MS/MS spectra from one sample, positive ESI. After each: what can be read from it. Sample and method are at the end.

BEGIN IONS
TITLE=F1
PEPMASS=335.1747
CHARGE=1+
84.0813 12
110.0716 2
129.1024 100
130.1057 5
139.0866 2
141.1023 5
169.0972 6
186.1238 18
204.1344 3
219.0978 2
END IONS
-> Tentative composition C13H27N4O4S+. Confidence 0.53. RT = 6.1 min.
Ranked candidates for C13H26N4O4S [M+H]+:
- Lys-Gly-Met, CSCCC(NC(=O)CNC(=O)C(N)CCCCN)C(=O)O 0.17
- Met-Lys-Gly, CSCCC(N)C(=O)NC(CCCCN)C(=O)NCC(=O)O 0.06
- Gly-Lys-Met, CSCCC(NC(=O)C(CCCCN)NC(=O)CN)C(=O)O 0.04
- not listed 0.73
Assigned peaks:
- 186.1238 C8H16N3O2+
- 169.0972 C8H13N2O2+
- 141.1023 C7H13N2O+
- 84.0813 C5H10N+

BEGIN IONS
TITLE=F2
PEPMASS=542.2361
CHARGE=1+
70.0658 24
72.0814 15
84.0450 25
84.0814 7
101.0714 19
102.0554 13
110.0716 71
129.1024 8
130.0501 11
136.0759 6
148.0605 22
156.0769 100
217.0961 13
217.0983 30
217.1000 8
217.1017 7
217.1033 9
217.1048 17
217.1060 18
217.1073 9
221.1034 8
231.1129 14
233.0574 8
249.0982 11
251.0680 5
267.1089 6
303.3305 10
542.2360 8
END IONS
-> C25H32N7O7+; most likely C25H31N7O7 as [M+H]+. No structure assigned. This scan alone may not settle the call. Confidence 0.75. RT = 6.1 min.
Assigned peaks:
- 542.2360 precursor
- 267.1089 C11H15N4O4+
- 251.0680 C12H7N6O+
- 249.0982 C11H13N4O3+
- 231.1129 C13H15N2O2+
- 221.1034 C10H13N4O2+
- 217.1073 C10H17O5+
- 217.1048 C6H13N6O3+
- 217.1017 C17H13+
- 217.0961 C10H11N5O+•
- 156.0769 C6H10N3O2+
- 148.0605 C5H10NO4+
- 136.0759 C8H10NO+
- 130.0501 C5H8NO3+
- 110.0716 C5H8N3+
- 102.0554 C4H8NO2+
- 101.0714 C4H9N2O+
- 84.0814 C5H10N+
- 84.0450 C4H6NO+
- 72.0814 C4H10N+
- 70.0658 C4H8N+

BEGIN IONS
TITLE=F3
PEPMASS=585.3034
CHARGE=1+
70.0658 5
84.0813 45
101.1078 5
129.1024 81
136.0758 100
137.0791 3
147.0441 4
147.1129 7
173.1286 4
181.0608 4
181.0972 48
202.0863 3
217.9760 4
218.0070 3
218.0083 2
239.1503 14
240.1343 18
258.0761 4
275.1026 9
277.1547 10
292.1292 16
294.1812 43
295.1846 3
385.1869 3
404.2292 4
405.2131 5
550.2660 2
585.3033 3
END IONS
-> Small ions: 147.1129 C6H15N2O2+, 136.0758 C8H10NO+. No confident formula. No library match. RT = 6.1 min

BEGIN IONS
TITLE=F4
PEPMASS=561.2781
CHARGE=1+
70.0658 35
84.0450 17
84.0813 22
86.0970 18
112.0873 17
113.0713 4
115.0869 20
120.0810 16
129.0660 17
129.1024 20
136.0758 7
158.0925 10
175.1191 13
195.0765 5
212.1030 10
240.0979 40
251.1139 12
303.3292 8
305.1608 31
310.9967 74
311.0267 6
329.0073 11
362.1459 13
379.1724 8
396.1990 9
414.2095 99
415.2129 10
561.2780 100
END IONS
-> Small ions: 158.0925 C6H12N3O2+, 136.0758 C8H10NO+, 129.0660 C5H9N2O2+, 120.0810 C8H10N+, 115.0869 C5H11N2O+, 112.0873 C5H10N3+, 86.0970 C5H12N+. No confident formula. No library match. RT = 6.5 min

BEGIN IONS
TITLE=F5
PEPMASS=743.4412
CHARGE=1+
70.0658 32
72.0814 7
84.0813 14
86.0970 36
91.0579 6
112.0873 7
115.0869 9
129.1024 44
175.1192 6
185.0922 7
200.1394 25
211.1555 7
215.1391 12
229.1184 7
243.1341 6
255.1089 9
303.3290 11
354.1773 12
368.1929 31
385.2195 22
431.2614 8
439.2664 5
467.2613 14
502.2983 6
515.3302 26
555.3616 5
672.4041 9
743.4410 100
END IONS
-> Small ions: 115.0869 C5H11N2O+, 112.0873 C5H10N3+. No confident formula. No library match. RT = 6.5 min

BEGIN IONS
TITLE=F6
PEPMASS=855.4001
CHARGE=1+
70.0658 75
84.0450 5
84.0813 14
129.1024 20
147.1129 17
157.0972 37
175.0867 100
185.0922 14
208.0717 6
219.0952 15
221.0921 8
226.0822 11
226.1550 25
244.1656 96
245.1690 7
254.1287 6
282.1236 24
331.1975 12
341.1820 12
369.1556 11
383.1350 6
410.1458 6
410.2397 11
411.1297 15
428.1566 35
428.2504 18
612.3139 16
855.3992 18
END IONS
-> C39H55N10O12+; most likely C39H54N10O12 as [M+H]+. No structure assigned. Confidence 0.82. RT = 6.5 min.
Ranked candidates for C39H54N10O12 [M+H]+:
- NCCCCC(NC(=O)C1CCCN1C(=O)C(CO)NC(=O)C1CCCN1C(=O)C(Cc1c[nH]c2ccc(O)cc12)NC(=O)C(CC(N)=O)NC(=O)C1CCC(=O)N1)C(=O)O (in silico) 0.12
- not listed 0.88
Assigned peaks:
- 855.3992 precursor
- 341.1820 C15H25N4O5+
- 331.1975 C14H27N4O5+
- 282.1236 C16H16N3O2+
- 254.1287 C15H16N3O+
- 244.1656 C11H22N3O3+
- 226.1550 C11H20N3O2+
- 226.0822 C9H12N3O4+
- 221.0921 C11H13N2O3+
- 208.0717 C9H10N3O3+
- 185.0922 C8H13N2O3+
- 175.0867 C10H11N2O+
- 157.0972 C7H13N2O2+
- 147.1129 C6H15N2O2+
- 84.0813 C5H10N+
- 84.0450 C4H6NO+
- 70.0658 C4H8N+

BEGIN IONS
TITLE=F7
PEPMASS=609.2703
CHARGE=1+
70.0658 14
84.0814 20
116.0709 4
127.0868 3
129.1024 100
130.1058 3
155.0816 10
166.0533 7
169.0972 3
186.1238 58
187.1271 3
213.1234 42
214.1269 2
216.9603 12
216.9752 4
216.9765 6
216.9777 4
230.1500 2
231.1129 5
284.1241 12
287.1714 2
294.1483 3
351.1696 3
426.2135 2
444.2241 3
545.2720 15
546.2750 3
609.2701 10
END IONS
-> Small ions: 155.0816 C7H11N2O2+. No confident formula. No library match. RT = 6.6 min

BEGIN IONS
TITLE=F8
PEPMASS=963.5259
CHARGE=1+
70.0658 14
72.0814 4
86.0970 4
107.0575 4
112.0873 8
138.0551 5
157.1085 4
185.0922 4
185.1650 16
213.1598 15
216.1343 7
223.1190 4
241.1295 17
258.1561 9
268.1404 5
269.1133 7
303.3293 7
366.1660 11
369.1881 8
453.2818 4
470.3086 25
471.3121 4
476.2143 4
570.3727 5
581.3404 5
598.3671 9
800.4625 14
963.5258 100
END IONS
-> Small ions: 157.1085 C6H13N4O+, 138.0551 C7H8NO2+, 112.0873 C5H10N3+. No confident formula. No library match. RT = 6.7 min

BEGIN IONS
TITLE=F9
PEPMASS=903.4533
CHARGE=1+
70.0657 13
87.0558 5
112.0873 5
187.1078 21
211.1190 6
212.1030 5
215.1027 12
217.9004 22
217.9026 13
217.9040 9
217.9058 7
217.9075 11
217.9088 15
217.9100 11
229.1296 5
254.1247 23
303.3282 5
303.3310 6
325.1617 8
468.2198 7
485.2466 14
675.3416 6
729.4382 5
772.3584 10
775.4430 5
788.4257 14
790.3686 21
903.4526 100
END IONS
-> Small ions: 112.0873 C5H10N3+, 87.0558 C3H7N2O+. No confident formula. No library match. RT = 6.8 min

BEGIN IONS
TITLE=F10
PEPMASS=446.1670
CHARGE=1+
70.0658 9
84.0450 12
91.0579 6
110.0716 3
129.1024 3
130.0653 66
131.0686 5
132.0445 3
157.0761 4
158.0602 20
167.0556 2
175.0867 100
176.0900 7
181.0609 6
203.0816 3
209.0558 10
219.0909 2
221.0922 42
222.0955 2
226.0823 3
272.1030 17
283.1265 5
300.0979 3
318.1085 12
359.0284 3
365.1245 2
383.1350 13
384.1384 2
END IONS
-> C20H24N5O7+; most likely C20H23N5O7 as [M+H]+. No structure assigned. Confidence 0.78. RT = 7.0 min.
Ranked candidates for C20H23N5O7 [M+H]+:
- NC(=O)CC(NC(=O)C1CCC(=O)N1)C(=O)NC(Cc1c[nH]c2ccc(O)cc12)C(=O)O (in silico) 0.10
- not listed 0.90
Assigned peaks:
- 383.1350 C19H19N4O5+ (loss of CH5NO2)
- 318.1085 C15H16N3O5+
- 272.1030 C14H14N3O3+
- 221.0922 C11H13N2O3+
- 209.0558 C9H9N2O4+
- 181.0609 C8H9N2O3+
- 175.0867 C10H11N2O+
- 158.0602 C10H8NO+
- 157.0761 C10H9N2+
- 130.0653 C9H8N+
- 84.0450 C4H6NO+
- 70.0658 C4H8N+

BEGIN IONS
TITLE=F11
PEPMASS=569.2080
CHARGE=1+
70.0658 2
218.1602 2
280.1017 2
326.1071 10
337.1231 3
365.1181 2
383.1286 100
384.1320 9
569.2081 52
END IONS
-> C23H30N8NaO8+; most likely C23H30N8O8 as [M+Na]+. No structure assigned. This ion alone may not settle the call. Confidence 0.89. RT = 7.0 min.
Assigned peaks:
- 569.2081 precursor
- 383.1286 C12H20N6NaO7+
- 326.1071 C10H17N5NaO6+

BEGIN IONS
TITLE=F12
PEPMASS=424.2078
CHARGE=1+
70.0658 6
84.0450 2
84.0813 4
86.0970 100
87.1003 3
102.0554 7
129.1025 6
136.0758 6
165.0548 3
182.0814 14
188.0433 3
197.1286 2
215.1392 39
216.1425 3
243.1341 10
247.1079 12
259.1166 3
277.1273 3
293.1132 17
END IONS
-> Tentatively Ile-Glu-Tyr, CCC(C)C(N)C(=O)NC(CCC(=O)O)C(=O)NC(Cc1ccc(O)cc1)C(=O)O or a related isomer (C20H29N3O7, [M+H]+). Confidence 0.51. RT = 7.0 min.
Ranked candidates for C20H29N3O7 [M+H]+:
- Ile-Glu-Tyr, CCC(C)C(N)C(=O)NC(CCC(=O)O)C(=O)NC(Cc1ccc(O)cc1)C(=O)O 0.51
- Leu-Glu-Tyr, CC(C)CC(N)C(=O)NC(CCC(=O)O)C(=O)NC(Cc1ccc(O)cc1)C(=O)O 0.05
- not listed 0.44
Assigned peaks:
- 293.1132 C14H17N2O5+
- 247.1079 C13H15N2O3+
- 243.1341 C11H19N2O4+
- 215.1392 C10H19N2O3+
- 182.0814 C9H12NO3+
- 136.0758 C8H10NO+
- 102.0554 C4H8NO2+
- 86.0970 C5H12N+
- 70.0658 C4H8N+

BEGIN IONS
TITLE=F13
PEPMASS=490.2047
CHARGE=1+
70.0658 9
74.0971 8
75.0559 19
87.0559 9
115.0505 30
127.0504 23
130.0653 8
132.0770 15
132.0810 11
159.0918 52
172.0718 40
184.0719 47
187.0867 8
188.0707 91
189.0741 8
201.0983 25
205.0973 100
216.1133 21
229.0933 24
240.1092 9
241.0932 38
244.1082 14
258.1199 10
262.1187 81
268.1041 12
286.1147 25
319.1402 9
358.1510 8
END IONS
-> Small ions: 172.0718 C6H10N3O3+, 159.0918 C10H11N2+, 132.0810 C9H10N+, 130.0653 C9H8N+, 127.0504 C5H7N2O2+, 115.0505 C4H7N2O2+. Candidate ion formulas, none certain: C21H28N7O7+ (96% of fragment height). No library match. RT = 7.1 min

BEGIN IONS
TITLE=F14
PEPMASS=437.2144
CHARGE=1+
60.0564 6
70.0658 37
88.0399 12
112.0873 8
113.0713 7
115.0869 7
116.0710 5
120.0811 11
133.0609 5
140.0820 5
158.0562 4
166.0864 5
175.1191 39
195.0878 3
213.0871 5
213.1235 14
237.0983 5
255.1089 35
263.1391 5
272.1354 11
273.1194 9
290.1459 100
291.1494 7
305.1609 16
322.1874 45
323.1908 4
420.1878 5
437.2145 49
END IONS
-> Tentatively Asp-Arg-Phe, NC(N)=NCCCC(NC(=O)C(N)CC(=O)O)C(=O)NC(Cc1ccccc1)C(=O)O or a related isomer (C19H28N6O6, [M+H]+). Confidence 0.52. RT = 7.1 min.
Ranked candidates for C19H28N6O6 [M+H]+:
- Asp-Arg-Phe, NC(N)=NCCCC(NC(=O)C(N)CC(=O)O)C(=O)NC(Cc1ccccc1)C(=O)O 0.36
- not listed 0.64
Assigned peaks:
- 437.2145 precursor
- 420.1878 C19H26N5O6+ (loss of NH3)
- 322.1874 C15H24N5O3+
- 305.1609 C15H21N4O3+
- 290.1459 C10H20N5O5+
- 273.1194 C10H17N4O5+
- 272.1354 C10H18N5O4+
- 263.1391 C14H19N2O3+
- 255.1089 C10H15N4O4+
- 237.0983 C10H13N4O3+
- 213.1235 C10H17N2O3+
- 213.0871 C9H13N2O4+
- 175.1191 C6H15N4O2+
- 166.0864 C9H12NO2+
- 140.0820 C6H10N3O+
- 133.0609 C4H9N2O3+
- 120.0811 C8H10N+
- 116.0710 C5H10NO2+
- 115.0869 C5H11N2O+
- 113.0713 C5H9N2O+
- 112.0873 C5H10N3+
- 88.0399 C3H6NO2+
- 70.0658 C4H8N+

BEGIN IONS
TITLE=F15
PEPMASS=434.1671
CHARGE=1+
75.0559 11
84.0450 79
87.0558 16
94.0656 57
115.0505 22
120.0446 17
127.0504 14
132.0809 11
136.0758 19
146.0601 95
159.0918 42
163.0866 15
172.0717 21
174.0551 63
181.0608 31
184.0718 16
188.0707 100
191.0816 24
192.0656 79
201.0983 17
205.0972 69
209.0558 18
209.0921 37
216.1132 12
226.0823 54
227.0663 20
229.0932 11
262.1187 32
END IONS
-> Tentative composition C19H24N5O7+. Confidence 0.60. RT = 7.1 min.
Assigned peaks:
- 262.1187 C13H16N3O3+
- 229.0932 C8H13N4O4+
- 227.0663 C9H11N2O5+
- 226.0823 C9H12N3O4+
- 216.1132 C12H14N3O+
- 209.0921 C10H13N2O3+
- 209.0558 C9H9N2O4+
- 205.0972 C11H13N2O2+
- 201.0983 C7H13N4O3+
- 192.0656 C10H10NO3+
- 191.0816 C10H11N2O2+
- 188.0707 C11H10NO2+
- 184.0718 C7H10N3O3+
- 181.0608 C8H9N2O3+
- 174.0551 C10H8NO2+
- 172.0717 C6H10N3O3+
- 163.0866 C9H11N2O+
- 159.0918 C10H11N2+
- 146.0601 C9H8NO+
- 136.0758 C8H10NO+
- 132.0809 C9H10N+
- 127.0504 C5H7N2O2+
- 120.0446 C7H6NO+
- 115.0505 C4H7N2O2+
- 94.0656 C6H8N+
- 87.0558 C3H7N2O+
- 84.0450 C4H6NO+
- 75.0559 C2H7N2O+

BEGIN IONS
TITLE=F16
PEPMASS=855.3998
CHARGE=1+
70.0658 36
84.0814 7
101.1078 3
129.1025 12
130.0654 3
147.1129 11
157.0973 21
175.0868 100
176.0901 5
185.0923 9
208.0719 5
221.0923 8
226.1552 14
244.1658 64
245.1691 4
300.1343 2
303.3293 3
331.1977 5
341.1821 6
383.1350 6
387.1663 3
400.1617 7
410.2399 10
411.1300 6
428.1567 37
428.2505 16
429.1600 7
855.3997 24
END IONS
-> Tentative composition C39H55N10O12+. Confidence 0.83. RT = 7.1 min.
Assigned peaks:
- 855.3997 precursor
- 341.1821 C15H25N4O5+
- 331.1977 C14H27N4O5+
- 244.1658 C11H22N3O3+
- 226.1552 C11H20N3O2+
- 221.0923 C11H13N2O3+
- 208.0719 C9H10N3O3+
- 185.0923 C8H13N2O3+
- 175.0868 C10H11N2O+
- 157.0973 C7H13N2O2+
- 147.1129 C6H15N2O2+
- 84.0814 C5H10N+
- 70.0658 C4H8N+

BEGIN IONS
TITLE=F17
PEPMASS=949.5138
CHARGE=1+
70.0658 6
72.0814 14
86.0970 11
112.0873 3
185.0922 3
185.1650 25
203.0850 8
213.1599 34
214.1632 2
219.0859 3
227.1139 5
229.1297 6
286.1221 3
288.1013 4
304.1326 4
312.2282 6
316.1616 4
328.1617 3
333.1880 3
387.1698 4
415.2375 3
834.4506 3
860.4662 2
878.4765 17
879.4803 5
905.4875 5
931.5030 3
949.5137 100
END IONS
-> Small ions: 112.0873 C5H10N3+. No confident formula. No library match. RT = 7.1 min

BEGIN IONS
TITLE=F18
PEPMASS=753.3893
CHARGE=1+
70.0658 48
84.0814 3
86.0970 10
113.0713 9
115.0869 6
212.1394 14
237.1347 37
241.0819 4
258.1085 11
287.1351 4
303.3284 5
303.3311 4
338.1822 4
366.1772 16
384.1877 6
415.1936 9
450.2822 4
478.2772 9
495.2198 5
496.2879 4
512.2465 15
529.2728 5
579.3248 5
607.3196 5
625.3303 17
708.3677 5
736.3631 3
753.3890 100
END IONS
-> Neutral losses: CH3NO to 708.3677. Small ions: 115.0869 C5H11N2O+, 113.0713 C5H9N2O+. No confident formula. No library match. RT = 7.2 min

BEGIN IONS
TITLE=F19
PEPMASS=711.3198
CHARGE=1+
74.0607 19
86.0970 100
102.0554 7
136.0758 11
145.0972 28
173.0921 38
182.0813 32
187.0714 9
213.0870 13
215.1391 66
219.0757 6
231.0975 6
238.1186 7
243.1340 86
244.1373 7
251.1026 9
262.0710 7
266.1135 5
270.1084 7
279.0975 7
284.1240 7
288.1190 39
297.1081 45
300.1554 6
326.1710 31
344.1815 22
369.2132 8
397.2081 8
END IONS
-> Small ions: 173.0921 C7H13N2O3+, 145.0972 C6H13N2O2+, 136.0758 C8H10NO+, 102.0554 C4H8NO2+, 86.0970 C5H12N+. No confident formula. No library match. RT = 7.3 min

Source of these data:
Organism: Vipera
MS platform: Q Exactive HF
Preparation in this study: Venom samples analysed native or reduced with TCEP; top-down LC-MS/MS on Q Exactive HF.
Sample: treatment: reduced with TCEP; material: venom
Data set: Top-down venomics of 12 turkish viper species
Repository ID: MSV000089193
